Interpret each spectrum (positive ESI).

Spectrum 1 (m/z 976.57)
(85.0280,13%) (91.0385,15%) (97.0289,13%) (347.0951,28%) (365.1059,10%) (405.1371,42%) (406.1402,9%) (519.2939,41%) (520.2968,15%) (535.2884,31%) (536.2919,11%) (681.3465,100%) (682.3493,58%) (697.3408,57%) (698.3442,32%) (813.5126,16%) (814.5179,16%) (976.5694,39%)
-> Small ions: 97.0289 C5H5O2+, 85.0280 C4H5O2+. RT = 7.5 min

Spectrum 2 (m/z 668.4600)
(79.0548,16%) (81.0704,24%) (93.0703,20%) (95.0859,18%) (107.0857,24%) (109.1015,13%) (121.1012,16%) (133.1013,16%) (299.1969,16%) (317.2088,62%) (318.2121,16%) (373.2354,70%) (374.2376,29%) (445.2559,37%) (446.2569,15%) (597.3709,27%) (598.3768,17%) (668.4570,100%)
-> Small ions: 109.1015 C8H13+, 107.0857 C8H11+, 95.0859 C7H11+, 93.0703 C7H9+, 81.0704 C6H9+, 79.0548 C6H7+. RT = 7.5 min

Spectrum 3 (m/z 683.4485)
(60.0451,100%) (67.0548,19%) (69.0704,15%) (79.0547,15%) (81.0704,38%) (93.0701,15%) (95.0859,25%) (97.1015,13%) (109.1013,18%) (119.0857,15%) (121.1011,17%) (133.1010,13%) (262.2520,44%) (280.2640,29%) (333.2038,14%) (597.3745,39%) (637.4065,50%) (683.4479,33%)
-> Small ions: 119.0857 C9H11+, 109.1013 C8H13+, 97.1015 C7H13+, 95.0859 C7H11+, 93.0701 C7H9+, 81.0704 C6H9+, 79.0547 C6H7+, 69.0704 C5H9+, 67.0548 C5H7+. RT = 7.5 min

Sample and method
Source: Euphorbiaceae
MS platform: Q-Exactive Plus
Preparation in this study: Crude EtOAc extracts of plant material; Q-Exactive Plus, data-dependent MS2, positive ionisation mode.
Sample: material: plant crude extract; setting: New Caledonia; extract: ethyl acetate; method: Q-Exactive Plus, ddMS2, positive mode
Title: New Caledonian Euphorbiaceae part1
